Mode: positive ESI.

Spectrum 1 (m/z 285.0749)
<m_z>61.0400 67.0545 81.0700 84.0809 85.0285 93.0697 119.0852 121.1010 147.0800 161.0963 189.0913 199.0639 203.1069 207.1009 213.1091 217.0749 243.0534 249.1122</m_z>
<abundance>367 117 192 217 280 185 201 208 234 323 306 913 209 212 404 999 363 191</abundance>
Reads as metal adduct ion. tR 167 s.

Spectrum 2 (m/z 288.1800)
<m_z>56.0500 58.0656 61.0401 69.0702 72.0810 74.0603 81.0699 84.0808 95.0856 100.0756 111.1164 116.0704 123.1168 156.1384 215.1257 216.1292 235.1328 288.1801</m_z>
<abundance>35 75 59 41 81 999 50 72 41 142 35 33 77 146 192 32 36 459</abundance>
Ion formula probably C14H26NO5+. tR 167 s.
Peak assignments: 58.0656: C3H8N+ | 69.0702: C5H9+ | 72.0810: C4H10N+ | 74.0603: C3H8NO+ | 81.0699: C6H9+ | 84.0808: C5H10N+ | 95.0856: C7H11+ | 100.0756: C5H10NO+ | 123.1168: C9H15+ | 156.1384: C9H18NO+ | 288.1801: C14H26NO5+ precursor

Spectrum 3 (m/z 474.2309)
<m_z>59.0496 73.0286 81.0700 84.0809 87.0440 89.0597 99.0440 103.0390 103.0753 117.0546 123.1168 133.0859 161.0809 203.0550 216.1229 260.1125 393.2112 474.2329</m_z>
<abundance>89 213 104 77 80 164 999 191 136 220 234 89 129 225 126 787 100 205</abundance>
Low-mass fragments fit 161.0809 C7H13O4+, 133.0859 C6H13O3+, 123.1168 C9H15+, 117.0546 C5H9O3+, 103.0753 C5H11O2+, 103.0390 C4H7O3+, 99.0440 C5H7O2+, 89.0597 C4H9O2+, 87.0440 C4H7O2+, 84.0809 C5H10N+, 81.0700 C6H9+, 73.0286 C3H5O2+, 59.0496 C3H7O+. Tentative formulas, best first: C22H36NO10+ (score 0.16, explains 97%). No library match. tR 168 s.

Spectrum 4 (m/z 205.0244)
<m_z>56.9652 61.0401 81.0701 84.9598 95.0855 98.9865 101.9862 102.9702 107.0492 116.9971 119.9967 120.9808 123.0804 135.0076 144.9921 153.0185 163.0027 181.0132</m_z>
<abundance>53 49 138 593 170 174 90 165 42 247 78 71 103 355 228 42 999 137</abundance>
Likely calcium adduct ion: CaC3H9N4O4+. tR 168 s.

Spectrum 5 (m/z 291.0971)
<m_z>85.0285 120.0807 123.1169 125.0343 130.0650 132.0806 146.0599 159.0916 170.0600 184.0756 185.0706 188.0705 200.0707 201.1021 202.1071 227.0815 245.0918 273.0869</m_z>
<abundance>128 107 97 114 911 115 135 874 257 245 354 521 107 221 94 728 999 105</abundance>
Tentatively Malonyltryptophan, O=C(O)CC(=O)NC(Cc1c[nH]c2ccccc12)C(=O)O (C14H14N2O5, [M+H]+). Likely class: Carboxylic acids and derivatives. tR 169 s.
Candidates for C14H14N2O5 [M+H]+, with the chance of each: Malonyltryptophan, O=C(O)CC(=O)NC(Cc1c[nH]c2ccccc12)C(=O)O, p=0.66 | other, p=0.34
Peak assignments: 85.0285: C4H5O2+ | 120.0807: C8H10N+ | 125.0343: C5H5N2O2+ | 130.0650: C9H8N+ | 132.0806: C9H10N+ | 146.0599: C9H8NO+ | 159.0916: C10H11N2+ | 170.0600: C11H8NO+ | 184.0756: C12H10NO+ | 185.0706: C11H9N2O+ | 188.0705: C11H10NO2+ | 200.0707: C12H10NO2+ (C2H5NO3 lost) | 201.1021: C12H13N2O+ (C2H2O4 lost) | 227.0815: C13H11N2O2+ (CH2O2 + H2O lost) | 245.0918: C13H13N2O3+ (CH2O2 lost) | 273.0869: C14H13N2O4+ (H2O lost)

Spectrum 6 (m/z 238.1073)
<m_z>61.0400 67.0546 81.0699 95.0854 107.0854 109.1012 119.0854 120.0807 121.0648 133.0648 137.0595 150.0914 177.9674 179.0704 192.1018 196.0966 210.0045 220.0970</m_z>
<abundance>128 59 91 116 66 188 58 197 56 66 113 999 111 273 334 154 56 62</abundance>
Tentatively N-Acetyl-O-methyltyrosine, COc1ccc(CC(NC(C)=O)C(=O)O)cc1 or a related isomer (C12H15NO4, [M+H]+). Likely class: Carboxylic acids and derivatives. tR 171 s.
Candidates for C12H15NO4 [M+H]+, with the chance of each: N-Acetyl-O-methyltyrosine, COc1ccc(CC(NC(C)=O)C(=O)O)cc1, p=0.42 | other, p=0.58
Peak assignments: 67.0546: C5H7+ | 81.0699: C6H9+ | 95.0854: C7H11+ | 107.0854: C8H11+ | 109.1012: C8H13+ | 119.0854: C9H11+ | 120.0807: C8H10N+ | 121.0648: C8H9O+ | 133.0648: C9H9O+ | 137.0595: C8H9O2+ | 150.0914: C9H12NO+ (C3H4O3 lost) | 179.0704: C10H11O3+ (C2H5NO lost) | 192.1018: C11H14NO2+ (CH2O2 lost) | 196.0966: C10H14NO3+ (C2H2O lost) | 220.0970: C12H14NO3+ (H2O lost)

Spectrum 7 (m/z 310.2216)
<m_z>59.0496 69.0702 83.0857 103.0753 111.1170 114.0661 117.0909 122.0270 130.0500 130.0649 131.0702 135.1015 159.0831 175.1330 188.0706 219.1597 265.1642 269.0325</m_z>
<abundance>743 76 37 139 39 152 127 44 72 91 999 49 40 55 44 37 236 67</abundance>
Likely formula C14H28O6 ([M+NH4]+, ion C14H32NO6+). tR 171 s.
Peak assignments: 59.0496: C3H7O+ | 69.0702: C5H9+ | 103.0753: C5H11O2+ | 117.0909: C6H13O2+ | 131.0702: C6H11O3+ | 135.1015: C6H15O3+ | 175.1330: C9H19O3+ | 265.1642: C12H25O6+ (C2H7N lost)

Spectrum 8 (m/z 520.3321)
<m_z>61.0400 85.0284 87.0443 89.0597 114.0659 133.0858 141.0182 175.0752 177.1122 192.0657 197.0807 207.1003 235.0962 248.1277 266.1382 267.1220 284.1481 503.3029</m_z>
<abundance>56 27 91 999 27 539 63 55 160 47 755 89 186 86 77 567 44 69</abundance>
Tentatively undecaethylene glycol, OCCOCCOCCOCCOCCOCCOCCOCCOCCOCCOCCO (C22H46O12, [M+NH4]+). Likely class: Organooxygen compounds. tR 172 s.
Candidates for C22H46O12 [M+NH4]+, with the chance of each: undecaethylene glycol, OCCOCCOCCOCCOCCOCCOCCOCCOCCOCCOCCO, p=0.61 | other, p=0.39
Peak assignments: 87.0443: C4H7O2+ | 89.0597: C4H9O2+ | 133.0858: C6H13O3+ | 141.0182: C6H5O4+ | 175.0752: C11H11O2+ | 177.1122: C8H17O4+ | 192.0657: C10H10NO3+ | 197.0807: C10H13O4+ | 235.0962: C13H15O4+ | 248.1277: C14H18NO3+ | 266.1382: C14H20NO4+ | 267.1220: C14H19O5+ | 284.1481: C14H22NO5+

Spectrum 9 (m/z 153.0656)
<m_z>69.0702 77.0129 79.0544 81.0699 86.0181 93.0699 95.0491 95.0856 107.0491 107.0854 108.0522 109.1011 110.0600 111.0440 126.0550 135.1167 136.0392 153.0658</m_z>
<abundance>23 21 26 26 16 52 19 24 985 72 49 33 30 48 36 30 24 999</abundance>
Likely formula C7H8N2O2 ([M+H]+, ion C7H9N2O2+). tR 173 s.

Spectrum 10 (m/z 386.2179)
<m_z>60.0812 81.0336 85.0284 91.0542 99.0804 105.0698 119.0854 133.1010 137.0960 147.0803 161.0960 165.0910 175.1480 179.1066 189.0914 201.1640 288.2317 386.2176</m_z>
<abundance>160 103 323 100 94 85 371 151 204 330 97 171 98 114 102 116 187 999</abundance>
Likely formula C19H31NO7 ([M+H]+, ion C19H32NO7+). Likely class: Fatty Acyls. tR 173 s.
Peak assignments: 60.0812: C3H10N+ | 81.0336: C5H5O+ | 85.0284: C4H5O2+ | 91.0542: C7H7+ | 99.0804: C6H11O+ | 105.0698: C8H9+ | 119.0854: C9H11+ | 133.1010: C10H13+ | 137.0960: C9H13O+ | 147.0803: C10H11O+ | 161.0960: C11H13O+ | 165.0910: C10H13O2+ | 175.1480: C13H19+ | 179.1066: C11H15O2+ | 189.0914: C12H13O2+ | 201.1640: C15H21+ | 386.2176: C19H32NO7+ precursor

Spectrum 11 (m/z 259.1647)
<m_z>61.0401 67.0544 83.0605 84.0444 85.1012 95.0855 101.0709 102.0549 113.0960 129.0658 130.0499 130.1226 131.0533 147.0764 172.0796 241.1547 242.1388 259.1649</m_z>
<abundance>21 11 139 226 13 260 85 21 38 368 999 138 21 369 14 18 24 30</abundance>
Tentatively 4-methylhexanoylglutamine, CCC(C)CCC(=O)NC(CCC(N)=O)C(=O)O or a related isomer (C12H22N2O4, [M+H]+). Likely class: Carboxylic acids and derivatives. tR 174 s.
Candidates for C12H22N2O4 [M+H]+, with the chance of each: Gln-C7:0, CCCCCCC(=O)NC(CCC(N)=O)C(=O)O, p=0.30 | 4-methylhexanoylglutamine, CCC(C)CCC(=O)NC(CCC(N)=O)C(=O)O, p=0.14 | CC(C)CCCC(=O)NC(CCC(N)=O)C(=O)O (in silico), p=0.04 | other, p=0.52
Peak assignments: 83.0605: C4H7N2+ | 84.0444: C4H6NO+ | 95.0855: C7H11+ | 101.0709: C4H9N2O+ | 129.0658: C5H9N2O2+ | 130.0499: C5H8NO3+ | 130.1226: C7H16NO+ | 147.0764: C5H11N2O3+ | 259.1649: C12H23N2O4+ precursor

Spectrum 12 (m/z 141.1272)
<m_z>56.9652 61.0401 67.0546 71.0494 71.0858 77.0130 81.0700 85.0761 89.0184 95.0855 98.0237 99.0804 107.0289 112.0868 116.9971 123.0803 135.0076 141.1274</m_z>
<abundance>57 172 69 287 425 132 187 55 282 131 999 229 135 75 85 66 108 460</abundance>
Likely formula C9H16O ([M+H]+, ion C9H17O+). tR 174 s.

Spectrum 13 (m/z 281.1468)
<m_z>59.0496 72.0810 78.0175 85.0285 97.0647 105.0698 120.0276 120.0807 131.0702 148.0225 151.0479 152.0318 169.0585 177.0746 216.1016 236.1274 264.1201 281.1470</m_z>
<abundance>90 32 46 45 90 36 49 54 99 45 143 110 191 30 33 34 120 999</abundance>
Likely Gln-C7:0, CCCCCCC(=O)NC(CCC(N)=O)C(=O)O or a close isomer (C12H22N2O4, [M+Na]+). Likely class: Carboxylic acids and derivatives. tR 174 s.
Peak assignments: 59.0496: C3H7O+ | 72.0810: C4H10N+ | 85.0285: C4H5O2+ | 97.0647: C6H9O+ | 105.0698: C8H9+ | 120.0807: C8H10N+ | 131.0702: C6H11O3+ | 151.0479: C5H8N2NaO2+ | 152.0318: C5H7NNaO3+ | 169.0585: C5H10N2NaO3+ | 264.1201: C12H19NNaO4+ (NH3 lost) | 281.1470: C12H22N2NaO4+ precursor

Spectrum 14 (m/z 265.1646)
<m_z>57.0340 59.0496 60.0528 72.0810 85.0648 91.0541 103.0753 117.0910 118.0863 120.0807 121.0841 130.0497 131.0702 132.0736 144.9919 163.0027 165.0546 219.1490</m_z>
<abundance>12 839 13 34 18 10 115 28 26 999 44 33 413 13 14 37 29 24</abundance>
Low-mass fragments fit 131.0702 C6H11O3+, 120.0807 C8H10N+, 103.0753 C5H11O2+, 59.0496 C3H7O+. No formula scored well. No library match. tR 175 s.

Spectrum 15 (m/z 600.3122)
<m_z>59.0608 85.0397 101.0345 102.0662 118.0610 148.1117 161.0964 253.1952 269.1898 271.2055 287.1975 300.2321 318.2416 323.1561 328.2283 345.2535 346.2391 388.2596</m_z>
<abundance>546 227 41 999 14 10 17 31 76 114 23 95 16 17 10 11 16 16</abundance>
Low-mass fragments fit 102.0662 C3H8N3O+, 85.0397 C3H5N2O+, 59.0608 C2H7N2+. Tentative formulas, best first: C28H46N3O11+ (score 0.22, explains 100%). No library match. tR 177 s.

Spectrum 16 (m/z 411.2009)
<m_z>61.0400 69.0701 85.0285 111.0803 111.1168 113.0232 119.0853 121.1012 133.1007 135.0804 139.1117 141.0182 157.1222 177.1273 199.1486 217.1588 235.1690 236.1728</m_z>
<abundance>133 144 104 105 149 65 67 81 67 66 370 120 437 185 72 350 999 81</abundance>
Likely formula C21H30O8 ([M+H]+, ion C21H31O8+). tR 177 s.
Peak assignments: 69.0701: C5H9+ | 85.0285: C4H5O2+ | 111.0803: C7H11O+ | 111.1168: C8H15+ | 113.0232: C5H5O3+ | 119.0853: C9H11+ | 121.1012: C9H13+ | 133.1007: C10H13+ | 135.0804: C9H11O+ | 139.1117: C9H15O+ | 141.0182: C6H5O4+ | 157.1222: C9H17O2+ | 177.1273: C12H17O+ | 199.1486: C15H19+ | 217.1588: C15H21O+ | 235.1690: C15H23O2+

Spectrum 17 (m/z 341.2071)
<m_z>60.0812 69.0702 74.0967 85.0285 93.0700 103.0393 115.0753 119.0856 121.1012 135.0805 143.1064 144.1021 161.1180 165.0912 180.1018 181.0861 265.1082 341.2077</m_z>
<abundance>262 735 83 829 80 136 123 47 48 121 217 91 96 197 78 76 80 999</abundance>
Ion formula probably C17H29N2O5+. This scan alone may not settle the call. tR 177 s.
Peak assignments: 60.0812: C3H10N+ | 69.0702: C5H9+ | 74.0967: C4H12N+ | 85.0285: C4H5O2+ | 93.0700: C7H9+ | 103.0393: C4H7O3+ | 115.0753: C6H11O2+ | 119.0856: C9H11+ | 121.1012: C9H13+ | 135.0805: C9H11O+ | 143.1064: C8H15O2+ | 144.1021: C7H14NO2+ | 161.1180: C8H17O3+ | 165.0912: C10H13O2+ | 180.1018: C10H14NO2+ | 181.0861: C10H13O3+ | 341.2077: C17H29N2O5+ precursor

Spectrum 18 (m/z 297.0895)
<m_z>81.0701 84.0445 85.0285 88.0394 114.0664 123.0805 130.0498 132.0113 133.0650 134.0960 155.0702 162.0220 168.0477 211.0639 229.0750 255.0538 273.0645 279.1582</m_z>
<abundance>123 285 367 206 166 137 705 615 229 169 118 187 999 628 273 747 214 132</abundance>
Losses from the precursor: C5H7NO3 to 168.0477. Low-mass fragments fit 155.0702 C8H11O3+, 134.0960 C9H12N+, 130.0498 C5H8NO3+, 123.0805 C8H11O+, 88.0394 C3H6NO2+, 85.0285 C4H5O2+, 84.0445 C4H6NO+, 81.0701 C6H9+. No formula scored well. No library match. tR 178 s.

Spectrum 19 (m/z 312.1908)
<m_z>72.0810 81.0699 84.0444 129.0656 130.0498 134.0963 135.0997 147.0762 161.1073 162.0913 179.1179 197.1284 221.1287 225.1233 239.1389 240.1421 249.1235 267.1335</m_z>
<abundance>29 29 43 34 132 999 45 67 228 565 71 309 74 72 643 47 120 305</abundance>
Losses from the precursor: C2H7N to 267.1335. Low-mass fragments fit 161.1073 C10H13N2+, 147.0762 C5H11N2O3+, 134.0963 C9H12N+, 130.0498 C5H8NO3+. Tentative formulas, best first: C15H26N3O4+ (score 0.28, explains 97%). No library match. tR 178 s.

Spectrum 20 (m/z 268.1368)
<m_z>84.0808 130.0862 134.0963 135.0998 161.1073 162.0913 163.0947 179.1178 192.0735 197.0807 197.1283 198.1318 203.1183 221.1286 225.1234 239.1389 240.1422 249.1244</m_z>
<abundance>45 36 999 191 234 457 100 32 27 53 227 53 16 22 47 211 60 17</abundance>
Ion formula probably C13H19N2O4+. What was isolated is the M+1 isotope of that ion. tR 179 s.

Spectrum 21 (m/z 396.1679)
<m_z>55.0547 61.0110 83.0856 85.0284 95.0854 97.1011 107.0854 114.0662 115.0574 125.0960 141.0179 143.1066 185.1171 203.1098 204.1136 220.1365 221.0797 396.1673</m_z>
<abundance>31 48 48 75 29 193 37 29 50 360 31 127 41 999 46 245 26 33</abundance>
Ion formula probably C16H30NO8S+. tR 179 s.
Peak assignments: 61.0110: C2H5S+ | 83.0856: C6H11+ | 85.0284: C4H5O2+ | 97.1011: C7H13+ | 115.0574: C6H11S+ | 125.0960: C8H13O+ | 143.1066: C8H15O2+ | 185.1171: C10H17O3+ | 203.1098: C10H19O2S+ | 220.1365: C10H22NO2S+ | 396.1673: C16H30NO8S+ precursor

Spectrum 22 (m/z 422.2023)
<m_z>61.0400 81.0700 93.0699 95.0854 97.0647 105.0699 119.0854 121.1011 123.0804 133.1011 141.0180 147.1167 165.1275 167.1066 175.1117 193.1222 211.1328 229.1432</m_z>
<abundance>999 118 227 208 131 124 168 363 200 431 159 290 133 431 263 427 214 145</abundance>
Low-mass fragments fit 165.1275 C11H17O+, 147.1167 C11H15+, 133.1011 C10H13+, 123.0804 C8H11O+, 121.1011 C9H13+, 119.0854 C9H11+, 105.0699 C8H9+, 97.0647 C6H9O+, 95.0854 C7H11+, 93.0699 C7H9+, 81.0700 C6H9+. No formula scored well. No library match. tR 179 s.

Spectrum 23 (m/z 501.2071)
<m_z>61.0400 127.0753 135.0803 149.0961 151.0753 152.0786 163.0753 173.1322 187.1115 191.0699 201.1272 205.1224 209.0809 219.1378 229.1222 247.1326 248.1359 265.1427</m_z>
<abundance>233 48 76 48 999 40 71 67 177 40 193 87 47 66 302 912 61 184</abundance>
Tentative formulas, best first: C22H33N2O11+ (score 0.63, explains 100%). Assuming C22H33N2O11+: fragments: 265.1427 C15H21O4+, 247.1326 C15H19O3+, 229.1222 C15H17O2+, 219.1378 C14H19O2+, 209.0809 C11H13O4+, 205.1224 C13H17O2+, 201.1272 C14H17O+, 187.1115 C13H15O+, 173.1322 C13H17+, 163.0753 C10H11O2+, 151.0753 C9H11O2+, 149.0961 C10H13O+, 135.0803 C9H11O+, 127.0753 C7H11O2+. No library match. tR 181 s.

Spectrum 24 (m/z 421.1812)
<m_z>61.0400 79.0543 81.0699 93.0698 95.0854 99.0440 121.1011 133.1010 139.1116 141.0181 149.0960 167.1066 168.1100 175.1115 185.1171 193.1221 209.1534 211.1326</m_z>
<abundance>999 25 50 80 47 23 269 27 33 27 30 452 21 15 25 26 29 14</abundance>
Tentative formulas, best first: C17H29N2O10+ (score 0.84, explains 97%). The first would be C17H28N2O10 as [M+H]+. Assuming C17H29N2O10+: fragment formulas: 167.1066 C10H15O2+, 121.1011 C9H13+, 95.0854 C7H11+, 93.0698 C7H9+, 81.0699 C6H9+. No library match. tR 181 s.

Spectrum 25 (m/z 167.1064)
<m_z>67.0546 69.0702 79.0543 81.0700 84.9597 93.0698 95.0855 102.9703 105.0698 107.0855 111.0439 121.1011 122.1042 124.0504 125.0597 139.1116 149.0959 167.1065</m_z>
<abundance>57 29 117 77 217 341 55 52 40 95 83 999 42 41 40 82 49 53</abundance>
Likely formula C10H14O2 ([M+H]+, ion C10H15O2+). tR 181 s.
Candidates for C10H14O2 [M+H]+, with the chance of each: Perillic acid, C=C(C)C1CC=C(C(=O)O)CC1, p=0.20 | myrtenic acid, CC1(C)C2CC=C(C(=O)O)C1C2, p=0.06 | other, p=0.74
Peak assignments: 67.0546: C5H7+ | 79.0543: C6H7+ (C4H8O2 lost) | 81.0700: C6H9+ (C4H6O2 lost) | 93.0698: C7H9+ (C3H6O2 lost) | 95.0855: C7H11+ (C3H4O2 lost) | 105.0698: C8H9+ (C2H6O2 lost) | 107.0855: C8H11+ (C2H4O2 lost) | 111.0439: C6H7O2+ (C4H8 lost) | 121.1011: C9H13+ (CH2O2 lost) | 139.1116: C9H15O+ (CO lost) | 149.0959: C10H13O+ (H2O lost) | 167.1065: C10H15O2+ precursor

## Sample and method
Sample origin: Homo sapiens
MS platform: Q Exactive
Method: C18 RP-UHPLC, positive mode, Q Exactive
Material: urine
Title: IIN - Seed Urine Data
